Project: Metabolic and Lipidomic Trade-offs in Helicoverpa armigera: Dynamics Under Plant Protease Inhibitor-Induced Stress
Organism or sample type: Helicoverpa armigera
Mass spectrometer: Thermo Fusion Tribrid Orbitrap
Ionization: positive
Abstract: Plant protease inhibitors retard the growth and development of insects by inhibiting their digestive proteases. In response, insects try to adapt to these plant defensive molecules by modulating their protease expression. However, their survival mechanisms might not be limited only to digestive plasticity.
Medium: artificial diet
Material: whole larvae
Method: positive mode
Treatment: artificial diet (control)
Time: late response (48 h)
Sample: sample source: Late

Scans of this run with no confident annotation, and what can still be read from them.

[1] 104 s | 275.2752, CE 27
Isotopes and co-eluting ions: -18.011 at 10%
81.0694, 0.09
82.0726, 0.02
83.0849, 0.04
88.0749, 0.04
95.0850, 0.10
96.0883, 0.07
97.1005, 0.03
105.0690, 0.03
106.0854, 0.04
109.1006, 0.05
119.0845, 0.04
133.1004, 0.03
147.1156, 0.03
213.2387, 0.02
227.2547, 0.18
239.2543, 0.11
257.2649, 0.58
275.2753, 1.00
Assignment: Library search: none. No confident formula. Precursor loses H2O to 257.2649, 2 H2O to 239.2543. Fragments with one fitting formula: 95.0850 C7H11+, 81.0694 C6H9+.

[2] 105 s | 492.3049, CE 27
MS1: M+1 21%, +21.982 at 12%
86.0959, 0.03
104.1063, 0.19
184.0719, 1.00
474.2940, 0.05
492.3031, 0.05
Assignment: A weak lead: LPC 16:2, C24H46NO7P, [M+H]+. A better scan would help confirm this.
Annotated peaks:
  104.1063 C5H14NO+
  184.0719 C5H15NO4P+
  474.2940 C24H45NO6P+ (H2O lost)
  492.3031 C24H47NO7P+ (precursor)

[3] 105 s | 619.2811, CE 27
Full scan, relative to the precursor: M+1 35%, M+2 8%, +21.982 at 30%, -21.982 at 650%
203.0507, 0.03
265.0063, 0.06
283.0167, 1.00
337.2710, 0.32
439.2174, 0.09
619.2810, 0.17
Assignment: Likely the lipid LPI 18:2 (C27H49O12P, [M+Na]+).
Annotated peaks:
  265.0063 C6H11NaO8P+
  283.0167 C6H13NaO9P+
  439.2174 C21H37NaO6P+
  619.2810 C27H49NaO12P+ (precursor)

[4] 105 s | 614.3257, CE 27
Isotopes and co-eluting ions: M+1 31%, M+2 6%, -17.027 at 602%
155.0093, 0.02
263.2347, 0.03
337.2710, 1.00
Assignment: Likely the lipid LPI 18:2 (C27H49O12P, [M+NH4]+). Another ion of the same compound would help confirm this.
Annotated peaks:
  337.2710 C21H37O3+

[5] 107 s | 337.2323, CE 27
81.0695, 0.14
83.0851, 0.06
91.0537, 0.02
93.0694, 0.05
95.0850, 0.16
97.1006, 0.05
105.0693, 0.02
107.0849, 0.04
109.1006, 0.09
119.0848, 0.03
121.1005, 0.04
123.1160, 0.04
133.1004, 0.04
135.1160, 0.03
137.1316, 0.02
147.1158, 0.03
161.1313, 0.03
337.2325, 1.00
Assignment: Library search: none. No confident formula. Fragments with one fitting formula: 161.1313 C12H17+, 147.1158 C11H15+, 137.1316 C10H17+, 135.1160 C10H15+, 133.1004 C10H13+, 123.1160 C9H15+, 121.1005 C9H13+, 119.0848 C9H11+, 109.1006 C8H13+, 107.0849 C8H11+, 105.0693 C8H9+, 97.1006 C7H13+, 95.0850 C7H11+, 93.0694 C7H9+, 91.0537 C7H7+, 83.0851 C6H11+, 81.0695 C6H9+. The spectrum may be mixed.

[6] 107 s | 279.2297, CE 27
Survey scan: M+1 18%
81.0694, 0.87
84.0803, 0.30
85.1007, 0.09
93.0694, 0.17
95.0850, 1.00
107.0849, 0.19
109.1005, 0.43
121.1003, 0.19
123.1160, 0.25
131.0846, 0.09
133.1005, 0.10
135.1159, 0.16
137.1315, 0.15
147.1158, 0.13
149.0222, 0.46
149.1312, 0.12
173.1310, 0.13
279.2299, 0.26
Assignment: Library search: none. No confident formula. Fragments with one fitting formula: 147.1158 C11H15+, 137.1315 C10H17+, 135.1159 C10H15+, 133.1005 C10H13+, 123.1160 C9H15+, 121.1003 C9H13+, 109.1005 C8H13+, 107.0849 C8H11+, 95.0850 C7H11+, 93.0694 C7H9+, 85.1007 C6H13+, 81.0694 C6H9+.

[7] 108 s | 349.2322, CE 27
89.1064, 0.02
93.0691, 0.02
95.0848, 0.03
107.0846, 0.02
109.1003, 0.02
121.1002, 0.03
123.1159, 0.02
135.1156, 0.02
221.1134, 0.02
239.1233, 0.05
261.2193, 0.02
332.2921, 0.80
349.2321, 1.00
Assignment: Ion formula probably C19H34NaO4+. A better scan would help confirm this. The spectrum may be mixed.

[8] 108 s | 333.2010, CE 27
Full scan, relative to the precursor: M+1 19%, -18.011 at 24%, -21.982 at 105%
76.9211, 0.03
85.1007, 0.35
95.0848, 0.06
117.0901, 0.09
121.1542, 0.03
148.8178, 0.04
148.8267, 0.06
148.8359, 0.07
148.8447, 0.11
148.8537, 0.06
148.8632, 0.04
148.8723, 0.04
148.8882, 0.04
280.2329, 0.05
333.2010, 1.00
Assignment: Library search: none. No confident formula. Fragments with one fitting formula: 95.0848 C7H11+, 85.1007 C6H13+.

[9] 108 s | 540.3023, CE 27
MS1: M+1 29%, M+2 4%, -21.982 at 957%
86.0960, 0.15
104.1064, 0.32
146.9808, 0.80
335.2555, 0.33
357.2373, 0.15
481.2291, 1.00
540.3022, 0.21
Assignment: Likely formula C26H48NO7P ([M+Na]+, ion C26H48NNaO7P+). A better scan would help confirm this.
Annotated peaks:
  86.0960 C5H12N+
  104.1064 C5H14NO+
  146.9808 C2H5NaO4P+
  481.2291 C23H39NaO7P+ (C3H9N lost)
  540.3022 C26H48NNaO7P+ (precursor)

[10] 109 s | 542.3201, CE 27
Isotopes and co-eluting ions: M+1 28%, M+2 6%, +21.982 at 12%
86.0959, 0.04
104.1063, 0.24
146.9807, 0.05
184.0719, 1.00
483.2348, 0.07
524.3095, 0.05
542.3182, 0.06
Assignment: Likely the lipid LPC 20:5 (C28H48NO7P, [M+H]+).
Annotated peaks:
  86.0959 C5H12N+
  104.1063 C5H14NO+
  184.0719 C5H15NO4P+
  524.3095 C28H47NO6P+ (H2O lost)
  542.3182 C28H49NO7P+ (precursor)

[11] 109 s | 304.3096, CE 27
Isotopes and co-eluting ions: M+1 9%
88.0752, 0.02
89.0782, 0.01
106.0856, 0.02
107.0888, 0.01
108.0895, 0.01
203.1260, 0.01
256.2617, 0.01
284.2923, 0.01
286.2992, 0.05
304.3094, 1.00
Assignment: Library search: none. No confident formula. Precursor loses H2O to 286.2992. Fragments with one fitting formula: 88.0752 C4H10NO+.

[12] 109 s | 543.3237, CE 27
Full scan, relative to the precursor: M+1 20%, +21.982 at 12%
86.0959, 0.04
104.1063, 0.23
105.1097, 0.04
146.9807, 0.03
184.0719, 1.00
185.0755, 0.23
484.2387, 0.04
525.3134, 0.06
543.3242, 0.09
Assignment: Likely the lipid LPC 20:5 (C28H48NO7P, [M+H]+). The selected precursor is its M+1 isotope peak.

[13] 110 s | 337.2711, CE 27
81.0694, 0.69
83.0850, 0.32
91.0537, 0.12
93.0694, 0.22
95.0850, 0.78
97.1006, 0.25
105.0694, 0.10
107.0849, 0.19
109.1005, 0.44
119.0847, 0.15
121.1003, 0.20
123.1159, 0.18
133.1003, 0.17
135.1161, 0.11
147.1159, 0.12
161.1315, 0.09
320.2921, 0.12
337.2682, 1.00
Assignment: A weak lead: MG 18:2, C21H38O4, [M+H-H2O]+. The spectrum may be mixed.
Annotated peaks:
  81.0694 C6H9+
  83.0850 C6H11+
  91.0537 C7H7+
  93.0694 C7H9+
  95.0850 C7H11+
  97.1006 C7H13+
  105.0694 C8H9+
  107.0849 C8H11+
  109.1005 C8H13+
  119.0847 C9H11+
  121.1003 C9H13+
  123.1159 C9H15+
  133.1003 C10H13+
  135.1161 C10H15+
  147.1159 C11H15+
  161.1315 C12H17+
  337.2682 C21H37O3+ (precursor)

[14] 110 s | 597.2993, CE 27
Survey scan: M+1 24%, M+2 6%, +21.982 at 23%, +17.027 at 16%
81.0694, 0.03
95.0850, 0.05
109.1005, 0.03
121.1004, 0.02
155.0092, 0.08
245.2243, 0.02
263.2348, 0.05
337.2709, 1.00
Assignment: Likely the lipid LPI 18:2 (C27H49O12P, [M+H]+).
Annotated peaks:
  95.0850 C7H11+
  155.0092 C3H8O5P+
  263.2348 C18H31O+
  337.2709 C21H37O3+

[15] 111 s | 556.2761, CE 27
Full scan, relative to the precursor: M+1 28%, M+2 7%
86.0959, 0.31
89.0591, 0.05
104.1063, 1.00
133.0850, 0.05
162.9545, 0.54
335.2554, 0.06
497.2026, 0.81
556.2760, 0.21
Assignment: A weak lead: LPC 18:3, C26H48NO7P, [M+K]+. A better scan would help confirm this.
Annotated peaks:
  86.0959 C5H12N+
  104.1063 C5H14NO+
  162.9545 C2H5KO4P+
  335.2554 C21H35O3+
  497.2026 C23H39KO7P+ (C3H9N lost)
  556.2760 C26H48KNO7P+ (precursor)

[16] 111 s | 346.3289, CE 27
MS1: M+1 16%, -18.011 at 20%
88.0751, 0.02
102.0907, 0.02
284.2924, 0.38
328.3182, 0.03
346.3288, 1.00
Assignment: Tentatively 2-[2-(2-hydroxyethoxy)ethyl-tetradecylamino]ethanol, CCCCCCCCCCCCCCN(CCO)CCOCCO or a related isomer (C20H43NO3, [M+H]+). Likely class: Organonitrogen compounds.
Annotated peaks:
  88.0751 C4H10NO+
  102.0907 C5H12NO+
  284.2924 C18H38NO+ (C2H6O2 lost)
  328.3182 C20H42NO2+ (H2O lost)
  346.3288 C20H44NO3+ (precursor)
Ranked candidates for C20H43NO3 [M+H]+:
  2-[2-(2-hydroxyethoxy)ethyl-tetradecylamino]ethanol, CCCCCCCCCCCCCCN(CCO)CCOCCO: 65%
  something else: 35%

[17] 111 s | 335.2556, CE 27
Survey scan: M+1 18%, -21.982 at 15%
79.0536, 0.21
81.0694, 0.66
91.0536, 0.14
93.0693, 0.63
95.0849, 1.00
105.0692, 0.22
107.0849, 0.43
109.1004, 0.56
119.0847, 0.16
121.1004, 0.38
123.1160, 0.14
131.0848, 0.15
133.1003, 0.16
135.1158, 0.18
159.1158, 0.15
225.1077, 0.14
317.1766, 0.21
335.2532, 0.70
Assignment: A weak lead: MG 18:3, C21H36O4, [M+H-H2O]+.
Annotated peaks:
  79.0536 C6H7+
  81.0694 C6H9+
  91.0536 C7H7+
  93.0693 C7H9+
  95.0849 C7H11+
  105.0692 C8H9+
  107.0849 C8H11+
  109.1004 C8H13+
  119.0847 C9H11+
  121.1004 C9H13+
  123.1160 C9H15+
  131.0848 C10H11+
  133.1003 C10H13+
  135.1158 C10H15+
  159.1158 C12H15+
  335.2532 C21H35O3+ (precursor)

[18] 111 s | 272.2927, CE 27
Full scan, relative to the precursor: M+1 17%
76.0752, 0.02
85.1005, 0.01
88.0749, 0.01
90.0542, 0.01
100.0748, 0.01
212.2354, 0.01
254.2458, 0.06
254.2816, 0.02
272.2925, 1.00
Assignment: Ion formula probably C17H38NO+.
Annotated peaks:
  76.0752 C3H10NO+
  85.1005 C6H13+
  88.0749 C4H10NO+
  212.2354 C14H30N+ (C3H8O lost)
  254.2816 C17H36N+ (H2O lost)
  272.2925 C17H38NO+ (precursor)

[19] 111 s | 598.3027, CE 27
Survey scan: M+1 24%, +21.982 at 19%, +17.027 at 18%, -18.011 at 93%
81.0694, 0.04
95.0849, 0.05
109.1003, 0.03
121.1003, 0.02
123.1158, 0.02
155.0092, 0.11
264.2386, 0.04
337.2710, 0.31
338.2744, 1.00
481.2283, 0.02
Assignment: The ion is C27H50O12P+. The selected precursor is its M+1 isotope peak.

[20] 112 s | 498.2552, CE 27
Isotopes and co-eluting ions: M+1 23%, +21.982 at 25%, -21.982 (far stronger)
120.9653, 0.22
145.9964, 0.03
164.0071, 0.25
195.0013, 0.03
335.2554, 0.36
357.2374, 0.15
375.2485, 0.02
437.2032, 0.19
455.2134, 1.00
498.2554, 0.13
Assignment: Likely the lipid LPE 18:3 (C23H42NO7P, [M+Na]+). Another ion of the same compound would help confirm this.
Annotated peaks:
  164.0071 C2H8NNaO4P+
  357.2374 C21H34NaO3+
  437.2032 C21H35NaO6P+ (C2H7NO lost)
  455.2134 C21H37NaO7P+ (C2H5N lost)
  498.2554 C23H42NNaO7P+ (precursor)

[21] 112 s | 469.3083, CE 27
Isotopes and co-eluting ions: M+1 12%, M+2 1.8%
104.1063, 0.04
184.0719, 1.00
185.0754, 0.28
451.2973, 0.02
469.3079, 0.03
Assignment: The ion is C22H47NO7P+. The selected precursor is its M+1 isotope peak.

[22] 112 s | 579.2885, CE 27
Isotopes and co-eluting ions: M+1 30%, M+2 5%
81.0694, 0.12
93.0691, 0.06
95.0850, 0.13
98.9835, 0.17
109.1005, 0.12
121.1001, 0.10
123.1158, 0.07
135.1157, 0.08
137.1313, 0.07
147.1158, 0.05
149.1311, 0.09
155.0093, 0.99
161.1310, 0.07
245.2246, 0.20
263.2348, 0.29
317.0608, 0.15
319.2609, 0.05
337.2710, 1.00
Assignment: Ion formula probably C27H48O11P+. A better scan would help confirm this.
Annotated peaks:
  81.0694 C6H9+
  93.0691 C7H9+
  95.0850 C7H11+
  98.9835 H4O4P+
  109.1005 C8H13+
  121.1001 C9H13+
  123.1158 C9H15+
  135.1157 C10H15+
  137.1313 C10H17+
  147.1158 C11H15+
  149.1311 C11H17+
  155.0093 C3H8O5P+
  161.1310 C12H17+
  245.2246 C18H29+
  263.2348 C18H31O+
  317.0608 C9H18O10P+
  319.2609 C21H35O2+
  337.2710 C21H37O3+

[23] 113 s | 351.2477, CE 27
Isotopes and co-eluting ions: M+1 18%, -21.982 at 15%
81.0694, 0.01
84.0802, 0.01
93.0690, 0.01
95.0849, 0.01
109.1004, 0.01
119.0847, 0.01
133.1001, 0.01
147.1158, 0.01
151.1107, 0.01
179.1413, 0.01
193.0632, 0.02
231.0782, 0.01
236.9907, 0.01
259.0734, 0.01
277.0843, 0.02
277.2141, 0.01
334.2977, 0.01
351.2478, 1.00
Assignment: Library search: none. No confident formula. Fragments with one fitting formula: 147.1158 C11H15+, 133.1001 C10H13+, 119.0847 C9H11+, 109.1004 C8H13+, 95.0849 C7H11+, 93.0690 C7H9+, 84.0802 C5H10N+, 81.0694 C6H9+. Often a marker: 84.0802 (lysine or pipecolate immonium); isomers are possible.

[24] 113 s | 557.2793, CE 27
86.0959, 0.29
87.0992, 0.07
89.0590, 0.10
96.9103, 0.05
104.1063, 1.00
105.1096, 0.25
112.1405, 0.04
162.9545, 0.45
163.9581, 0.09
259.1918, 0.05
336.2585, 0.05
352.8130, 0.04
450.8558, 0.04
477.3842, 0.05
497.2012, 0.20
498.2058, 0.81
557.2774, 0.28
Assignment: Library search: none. No confident formula. Precursor loses C3H9N to 498.2058. Fragments with one fitting formula: 104.1063 C5H14NO+, 89.0590 C4H9O2+, 86.0959 C5H12N+. Often a marker: 104.1063 (choline), 86.0959 (leucine or isoleucine immonium); isomers are possible.

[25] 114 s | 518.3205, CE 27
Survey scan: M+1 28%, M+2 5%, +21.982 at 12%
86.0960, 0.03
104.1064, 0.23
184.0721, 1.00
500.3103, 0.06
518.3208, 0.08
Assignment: Likely formula C26H48NO7P ([M+H]+, ion C26H49NO7P+). Likely class: Glycerophospholipids.
Annotated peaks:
  104.1064 C5H14NO+
  184.0721 C5H15NO4P+
  500.3103 C26H47NO6P+ (H2O lost)
  518.3208 C26H49NO7P+ (precursor)
